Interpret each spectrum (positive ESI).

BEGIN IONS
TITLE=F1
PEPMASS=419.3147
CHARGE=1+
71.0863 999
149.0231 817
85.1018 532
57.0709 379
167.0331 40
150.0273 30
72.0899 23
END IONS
By mass alone: 85.1018 C6H13+, 71.0863 C5H11+. RT = 20.4 min Energy setting: 30.

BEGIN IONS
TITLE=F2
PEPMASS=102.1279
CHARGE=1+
102.1286 999 C6H16N+ precursor
74.0971 178 C4H12N+ (loss of C2H4)
84.9604 117
58.0660 81 C3H8N+ (loss of C3H8)
87.0682 57
60.0452 34
72.0452 28
55.0552 24 C4H7+ (loss of C2H9N)
57.0705 18 C4H9+ (loss of C2H7N)
56.0502 16
84.0447 13
END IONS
Tentative composition C6H16N+. Likely class: Organonitrogen compounds. Confidence 0.66. RT = 20.5 min Energy setting: 30.
Candidates for C6H15N [M+H]+, with the chance of each: Triethylamine, CCN(CC)CC 39% | not listed 61%

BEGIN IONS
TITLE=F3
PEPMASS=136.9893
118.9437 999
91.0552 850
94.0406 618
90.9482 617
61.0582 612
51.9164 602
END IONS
Likely inorganic or metal-containing ion. A better scan would help confirm this. Confidence 0.78. RT = 20.4 min Energy setting: 30.

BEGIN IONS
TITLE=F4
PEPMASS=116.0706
88.0763 999 C4H10NO+ (loss of CO)
84.9604 746
70.0657 703 C4H8N+ (loss of CH2O2)
116.0709 624 C5H10NO2+ precursor
72.0452 539 C3H6NO+ (loss of C2H4O)
84.0448 292 C4H6NO+ (loss of CH4O)
56.0503 197 C3H6N+ (loss of C2H4O2)
71.0499 109 C4H7O+ (loss of CH3NO)
99.0443 70 C5H7O2+ (loss of NH3)
57.9361 63
69.0707 56
61.8851 50
END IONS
Ion C5H10NO2+, likely [M+H]+ of C5H9NO2; structure open. Confidence 0.77. RT = 20.4 min Energy setting: 30.

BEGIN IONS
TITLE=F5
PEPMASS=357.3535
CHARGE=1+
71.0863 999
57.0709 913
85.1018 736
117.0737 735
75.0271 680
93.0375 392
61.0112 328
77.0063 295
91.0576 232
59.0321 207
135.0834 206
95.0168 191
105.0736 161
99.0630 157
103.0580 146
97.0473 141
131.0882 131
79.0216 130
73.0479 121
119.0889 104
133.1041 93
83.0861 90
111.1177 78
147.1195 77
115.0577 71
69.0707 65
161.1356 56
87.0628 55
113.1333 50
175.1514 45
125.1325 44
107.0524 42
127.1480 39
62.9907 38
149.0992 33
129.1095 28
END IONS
By mass alone: 111.1177 C8H15+, 85.1018 C6H13+, 83.0861 C6H11+, 71.0863 C5H11+. RT = 20.5 min Energy setting: 30.

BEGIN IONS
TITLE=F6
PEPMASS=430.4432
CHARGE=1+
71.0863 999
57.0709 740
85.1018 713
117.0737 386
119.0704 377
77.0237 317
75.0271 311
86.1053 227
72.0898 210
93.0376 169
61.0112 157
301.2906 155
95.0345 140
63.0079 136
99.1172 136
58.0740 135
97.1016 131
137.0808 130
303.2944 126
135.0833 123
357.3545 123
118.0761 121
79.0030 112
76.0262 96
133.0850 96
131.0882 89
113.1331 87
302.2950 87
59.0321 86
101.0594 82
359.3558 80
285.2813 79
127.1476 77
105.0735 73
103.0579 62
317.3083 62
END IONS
By mass alone: 119.0704 C5H11O3+, 113.1331 C8H17+, 99.1172 C7H15+, 97.1016 C7H13+, 85.1018 C6H13+, 77.0237 C2H5O3+, 71.0863 C5H11+. RT = 20.4 min Energy setting: 30.

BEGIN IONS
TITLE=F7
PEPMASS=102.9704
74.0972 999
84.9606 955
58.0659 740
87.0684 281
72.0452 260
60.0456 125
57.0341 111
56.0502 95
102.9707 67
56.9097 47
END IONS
Neutral losses: H2O to 84.9606. RT = 20.5 min Energy setting: 30.

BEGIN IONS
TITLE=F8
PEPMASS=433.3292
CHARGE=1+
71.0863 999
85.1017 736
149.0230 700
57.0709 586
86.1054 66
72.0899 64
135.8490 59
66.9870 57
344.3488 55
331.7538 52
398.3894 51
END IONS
By mass alone: 85.1017 C6H13+, 71.0863 C5H11+. RT = 20.4 min Energy setting: 30.

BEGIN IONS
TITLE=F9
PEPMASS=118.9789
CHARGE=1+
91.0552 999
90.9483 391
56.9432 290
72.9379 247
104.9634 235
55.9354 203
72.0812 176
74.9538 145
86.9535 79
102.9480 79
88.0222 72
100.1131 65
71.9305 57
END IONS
Likely inorganic or metal-containing ion. Confidence 0.80. RT = 20.4 min Energy setting: 30.

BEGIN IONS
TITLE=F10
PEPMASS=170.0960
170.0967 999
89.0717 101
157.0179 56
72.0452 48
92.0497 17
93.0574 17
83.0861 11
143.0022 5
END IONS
Composition C12H12N+; not identified further. RT = 20.4 min Energy setting: 30.

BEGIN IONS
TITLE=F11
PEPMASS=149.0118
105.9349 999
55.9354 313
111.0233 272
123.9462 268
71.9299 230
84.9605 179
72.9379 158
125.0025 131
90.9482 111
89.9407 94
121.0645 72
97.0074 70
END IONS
Likely inorganic or metal-containing ion. Confidence 0.80. RT = 20.5 min Energy setting: 30.

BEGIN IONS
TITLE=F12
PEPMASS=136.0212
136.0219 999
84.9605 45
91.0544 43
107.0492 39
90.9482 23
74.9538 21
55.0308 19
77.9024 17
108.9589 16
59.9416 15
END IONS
Tentative composition C7H6NS+. A better scan would help confirm this. RT = 20.4 min Energy setting: 30.

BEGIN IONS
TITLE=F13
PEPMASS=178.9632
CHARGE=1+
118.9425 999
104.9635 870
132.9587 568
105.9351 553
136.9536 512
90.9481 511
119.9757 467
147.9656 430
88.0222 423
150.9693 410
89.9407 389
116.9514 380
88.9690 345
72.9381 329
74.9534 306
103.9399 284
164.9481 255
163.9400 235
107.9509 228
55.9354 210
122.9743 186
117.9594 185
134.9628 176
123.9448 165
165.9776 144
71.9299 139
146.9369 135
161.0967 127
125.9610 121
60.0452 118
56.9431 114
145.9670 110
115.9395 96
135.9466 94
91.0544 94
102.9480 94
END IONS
Likely inorganic or metal-containing ion. Confidence 0.80. RT = 20.4 min Energy setting: 30.

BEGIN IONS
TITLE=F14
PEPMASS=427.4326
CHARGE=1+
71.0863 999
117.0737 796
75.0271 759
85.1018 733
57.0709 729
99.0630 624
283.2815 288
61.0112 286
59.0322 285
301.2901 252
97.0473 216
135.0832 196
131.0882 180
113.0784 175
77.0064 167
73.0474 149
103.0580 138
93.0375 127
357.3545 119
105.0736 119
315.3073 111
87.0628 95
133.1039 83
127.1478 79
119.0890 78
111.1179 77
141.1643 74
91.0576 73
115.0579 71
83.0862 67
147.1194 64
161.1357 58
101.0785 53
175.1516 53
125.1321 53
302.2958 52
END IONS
By mass alone: 141.1643 C10H21+, 85.1018 C6H13+, 83.0862 C6H11+, 71.0863 C5H11+. RT = 20.4 min Energy setting: 30.

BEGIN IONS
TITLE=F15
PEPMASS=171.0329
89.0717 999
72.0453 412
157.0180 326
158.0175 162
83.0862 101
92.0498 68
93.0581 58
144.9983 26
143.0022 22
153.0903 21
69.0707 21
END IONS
By mass alone: 92.0498 C6H6N+. The spectrum may be mixed. RT = 20.4 min Energy setting: 30.

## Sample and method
Source: Homo sapiens
MS platform: Agilent 6545 QTOF
Extract: 80% methanol
Material: breast cancer cells
Strain: MDA-MB-231
Genotype: KDM2B knockdown (shKDM2B)
Run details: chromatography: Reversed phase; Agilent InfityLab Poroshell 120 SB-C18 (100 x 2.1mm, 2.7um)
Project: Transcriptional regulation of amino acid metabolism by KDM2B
